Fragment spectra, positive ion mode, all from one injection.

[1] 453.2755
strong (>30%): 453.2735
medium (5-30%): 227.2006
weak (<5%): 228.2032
Tentatively Repaglinide, CCOc1cc(CC(=O)NC(CC(C)C)c2ccccc2N2CCCCC2)ccc1C(=O)O (C27H36N2O4, [M+H]+). This scan alone may not settle the call. Estimated probability 0.56. Retention time: 6.9 min.
Annotated peaks: 227.2006 = C14H27O2+ | 453.2735 = C27H37N2O4+ (precursor)
Possible structures for C27H36N2O4 [M+H]+ (probability): Repaglinide, CCOc1cc(CC(=O)NC(CC(C)C)c2ccccc2N2CCCCC2)ccc1C(=O)O 56% | other 44%

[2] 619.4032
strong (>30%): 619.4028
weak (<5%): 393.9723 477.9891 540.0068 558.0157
Tentative composition C30H60NaO11+. This scan alone may not settle the call. Retention time: 6.9 min.

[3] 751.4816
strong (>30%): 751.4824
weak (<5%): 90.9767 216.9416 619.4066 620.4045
Tentative composition C36H72NaO14+. This scan alone may not settle the call. Retention time: 7.0 min.

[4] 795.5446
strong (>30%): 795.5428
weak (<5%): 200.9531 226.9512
Tentative composition C39H80NaO14+. This ion alone may not settle the call. Retention time: 7.7 min.

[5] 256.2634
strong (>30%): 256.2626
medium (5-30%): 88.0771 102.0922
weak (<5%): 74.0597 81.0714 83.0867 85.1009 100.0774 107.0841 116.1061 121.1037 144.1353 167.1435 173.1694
Composition C16H34NO+; not identified further. This scan alone may not settle the call. Retention time: 7.8 min.

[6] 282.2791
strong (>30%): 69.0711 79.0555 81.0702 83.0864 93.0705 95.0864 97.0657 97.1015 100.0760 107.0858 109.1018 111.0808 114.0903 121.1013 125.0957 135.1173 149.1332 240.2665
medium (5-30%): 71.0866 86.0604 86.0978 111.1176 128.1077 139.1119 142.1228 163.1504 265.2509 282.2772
Tentatively the lipid FA 18:1 amide (C18H35NO, [M+H]+). Estimated probability 0.51. Retention time: 7.9 min.
Annotated peaks: 81.0702 = C6H9+ | 83.0864 = C6H11+ | 86.0604 = C4H8NO+ | 93.0705 = C7H9+ | 95.0864 = C7H11+ | 97.1015 = C7H13+ | 100.0760 = C5H10NO+ | 107.0858 = C8H11+ | 109.1018 = C8H13+ | 111.0808 = C7H11O+ | 111.1176 = C8H15+ | 114.0903 = C6H12NO+ | 121.1013 = C9H13+ | 125.0957 = C8H13O+ | 128.1077 = C7H14NO+ | 135.1173 = C10H15+ | 139.1119 = C9H15O+ | 142.1228 = C8H16NO+ | 149.1332 = C11H17+ | 282.2772 = C18H36NO+ (precursor)

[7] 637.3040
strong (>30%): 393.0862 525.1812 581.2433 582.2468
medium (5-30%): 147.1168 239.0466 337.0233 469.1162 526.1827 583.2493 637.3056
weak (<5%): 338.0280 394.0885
Tentative composition C33H51O8P2+. Estimated probability 0.58. Retention time: 8.2 min.
Annotated peaks: 147.1168 = C11H15+ | 239.0466 = C11H12O4P+ | 337.0233 = C11H15O8P2+ | 393.0862 = C15H23O8P2+ | 469.1162 = C21H27O8P2+ | 525.1812 = C25H35O8P2+ | 581.2433 = C29H43O8P2+ loss of C4H8 | 637.3056 = C33H51O8P2+ (precursor)
Possible structures for C33H50O8P2 [M+H]+ (probability): CC(C)(C)c1ccc(OP2(=O)OCC3(CO2)COP(=O)(Oc2ccc(C(C)(C)C)cc2C(C)(C)C)OC3)c(C(C)(C)C)c1 47% | other 53%

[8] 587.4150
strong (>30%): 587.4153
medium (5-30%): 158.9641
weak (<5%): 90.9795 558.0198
Tentative composition C30H60NaO9+. This ion alone may not settle the call. Retention time: 8.3 min.

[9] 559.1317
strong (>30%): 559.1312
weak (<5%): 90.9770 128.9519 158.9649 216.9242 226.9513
Reads as siloxane background ion. This scan alone may not settle the call. Estimated probability 0.93. Retention time: 8.3 min.

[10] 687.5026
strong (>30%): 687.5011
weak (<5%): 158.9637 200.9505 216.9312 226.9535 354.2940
Reads as inorganic or metal-containing ion. Estimated probability 0.65. Retention time: 8.7 min.

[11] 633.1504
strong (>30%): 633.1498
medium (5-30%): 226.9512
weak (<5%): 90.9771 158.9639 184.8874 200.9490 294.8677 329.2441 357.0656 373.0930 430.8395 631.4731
Tentative composition C33H31Cl2N4O3S+. This scan alone may not settle the call. Estimated probability 0.62. Retention time: 8.9 min.
Possible structures for C33H30Cl2N4O3S [M+H]+ (probability): Cc1cc(C)c(C2C(C#N)=C(N)N(c3ccc(Cl)c([N+](=O)[O-])c3)C3=C2C(=O)CC(C)(C)C3)cc1CSc1ccc(Cl)cc1 7% | Cc1cc(CSc2ccc(Cl)cc2)c(C)c(C2C(C#N)=C(N)N(c3cc([N+](=O)[O-])ccc3Cl)C3=C2C(=O)CC(C)(C)C3)c1 4% | Cc1cc(C)c(C2C(C#N)=C(N)N(c3cc([N+](=O)[O-])ccc3Cl)C3=C2C(=O)CC(C)(C)C3)cc1CSc1ccc(Cl)cc1 3% | Cc1cc(C)c(C2C(C#N)=C(N)N(c3ccc(Cl)cc3[N+](=O)[O-])C3=C2C(=O)CC(C)(C)C3)cc1CSc1ccc(Cl)cc1 3% | other 83%

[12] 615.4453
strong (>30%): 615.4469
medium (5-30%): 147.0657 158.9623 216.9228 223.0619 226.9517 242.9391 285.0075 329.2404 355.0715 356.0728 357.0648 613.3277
Reads as siloxane background ion. This scan alone may not settle the call. Estimated probability 0.93. Retention time: 8.9 min.

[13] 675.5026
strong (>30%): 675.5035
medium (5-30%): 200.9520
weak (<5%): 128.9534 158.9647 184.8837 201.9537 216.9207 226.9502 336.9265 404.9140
Reads as inorganic or metal-containing ion. Estimated probability 0.80. Retention time: 9.0 min.

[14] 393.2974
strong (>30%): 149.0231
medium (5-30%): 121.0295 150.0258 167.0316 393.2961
C22H42NaO4+; most likely C22H42O4 as [M+Na]+. No structure assigned. Retention time: 9.1 min.

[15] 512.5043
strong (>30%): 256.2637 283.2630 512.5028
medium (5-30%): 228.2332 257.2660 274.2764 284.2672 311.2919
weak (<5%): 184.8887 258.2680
Composition C32H66NO3+; not identified further. This scan alone may not settle the call. Estimated probability 0.96. Retention time: 9.1 min.
Annotated peaks: 256.2637 = C16H34NO+ | 283.2630 = C18H35O2+ | 512.5028 = C32H66NO3+ (precursor)

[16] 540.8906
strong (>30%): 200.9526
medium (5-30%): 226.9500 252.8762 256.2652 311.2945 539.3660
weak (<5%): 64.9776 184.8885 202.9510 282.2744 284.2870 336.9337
Reads as inorganic or metal-containing ion. Estimated probability 0.80. Retention time: 9.3 min.

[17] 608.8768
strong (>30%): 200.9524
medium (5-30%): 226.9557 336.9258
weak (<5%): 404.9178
Reads as inorganic or metal-containing ion. Estimated probability 0.80. Retention time: 9.4 min.

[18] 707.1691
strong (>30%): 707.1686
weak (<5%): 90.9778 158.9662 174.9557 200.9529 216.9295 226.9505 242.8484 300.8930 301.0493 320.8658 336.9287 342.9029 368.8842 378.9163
Reads as siloxane background ion. This scan alone may not settle the call. Estimated probability 0.93. Retention time: 9.4 min.

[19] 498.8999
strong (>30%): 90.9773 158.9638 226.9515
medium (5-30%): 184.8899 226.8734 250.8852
Reads as salt cluster ion (C7H3O10F6Na6+). Estimated probability 0.96. Retention time: 9.4 min.

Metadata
Source given for the study: Marine Sediment
Mass spectrometer: impact
Study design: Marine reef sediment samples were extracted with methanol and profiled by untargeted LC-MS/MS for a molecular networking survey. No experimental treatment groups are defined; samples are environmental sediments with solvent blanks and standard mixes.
Material: marine reef sediment
Method: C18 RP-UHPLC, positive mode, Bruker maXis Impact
Extract: 50% methanol
Dataset: SEED Sediment Samples Dec 2018
